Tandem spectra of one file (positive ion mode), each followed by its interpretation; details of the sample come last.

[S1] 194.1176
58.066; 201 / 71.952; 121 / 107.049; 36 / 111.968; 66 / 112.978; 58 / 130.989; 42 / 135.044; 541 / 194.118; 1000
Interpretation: C11H16NO2+; most likely C11H16NO2 as [M]+. No structure assigned. RT 195 s.
Peak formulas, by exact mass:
- 194.118 precursor
- 135.044 C8H7O2+
- 107.049 C7H7O+
- 58.066 C3H8N+
Chance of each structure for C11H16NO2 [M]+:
- (4-carboxyphenyl)methyl-trimethylazanium, C[N+](C)(C)Cc1ccc(C(=O)O)cc1, p=0.48
- (3-carboxyphenyl)methyl-trimethylazanium, C[N+](C)(C)Cc1cccc(C(=O)O)c1, p=0.03
- not listed, p=0.49

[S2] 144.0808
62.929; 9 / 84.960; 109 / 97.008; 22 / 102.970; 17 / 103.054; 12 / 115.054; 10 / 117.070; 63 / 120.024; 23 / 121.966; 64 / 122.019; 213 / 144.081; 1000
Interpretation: Ion formula C10H10N+; adduct and structure open. Possibly formed in the source. RT 195 s.

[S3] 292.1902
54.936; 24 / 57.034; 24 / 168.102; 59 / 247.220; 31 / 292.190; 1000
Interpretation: Best ion formula, uncertain: C17H26NO3+. RT 193 s.
Peak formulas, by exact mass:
- 292.190 precursor
- 168.102 C9H14NO2+
- 57.034 C3H5O+

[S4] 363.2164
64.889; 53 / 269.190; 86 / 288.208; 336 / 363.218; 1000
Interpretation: Best ion formula, uncertain: C21H31O5+. RT 191 s.
Peak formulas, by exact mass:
- 363.218 precursor
- 288.208 C19H28O2+•
- 269.190 C19H25O+
Chance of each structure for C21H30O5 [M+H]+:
- CC12CCC(=O)C=C1C(OCC(=O)O)CC1C2CCC2(C)C(O)CCC12, p=0.13
- COC(=O)OC1CCC2(C)C(=CCC3C4CCC(=O)C4(C)CC(O)C32)C1, p=0.08
- CC12CC(OCC(=O)O)C(=O)C=C1CCC1C2CCC2(C)C(O)CCC12, p=0.07
- CC(=O)OC1CCC2(C)C(=CC(OO)C3C4CCC(=O)C4(C)CCC32)C1, p=0.04
- not listed, p=0.68

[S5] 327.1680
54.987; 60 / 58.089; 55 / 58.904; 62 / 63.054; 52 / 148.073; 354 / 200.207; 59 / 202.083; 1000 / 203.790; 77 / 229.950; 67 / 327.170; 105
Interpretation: Best ion formula, uncertain: C17H24N2NaO3+. RT 198 s.
Peak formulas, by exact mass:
- 327.170 precursor
- 202.083 C10H13NNaO2+
- 148.073 C7H11NNaO+

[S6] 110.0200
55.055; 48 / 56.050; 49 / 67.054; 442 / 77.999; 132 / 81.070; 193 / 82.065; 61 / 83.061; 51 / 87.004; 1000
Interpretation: Reads as magnesium adduct ion (MgC2H4N3O+). A better scan would help confirm this. RT 194 s.

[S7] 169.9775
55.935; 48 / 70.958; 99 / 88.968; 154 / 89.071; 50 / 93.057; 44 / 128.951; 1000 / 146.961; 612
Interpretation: Reads as inorganic or metal-containing ion. RT 187 s.

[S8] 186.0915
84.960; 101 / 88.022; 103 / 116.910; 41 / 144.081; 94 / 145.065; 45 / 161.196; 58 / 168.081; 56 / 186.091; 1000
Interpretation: Ion formula C12H12NO+; adduct and structure open. A better scan would help confirm this. RT 197 s.

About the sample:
Source: Rattus
MS platform: Q Exactive
Preparation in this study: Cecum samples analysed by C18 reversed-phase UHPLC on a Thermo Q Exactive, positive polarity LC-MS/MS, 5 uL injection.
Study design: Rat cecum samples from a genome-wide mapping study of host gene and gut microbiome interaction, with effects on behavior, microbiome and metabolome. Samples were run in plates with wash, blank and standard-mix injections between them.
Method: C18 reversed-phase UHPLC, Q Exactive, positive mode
Material: cecum
Study: SEED - Rat Cecum
Accession: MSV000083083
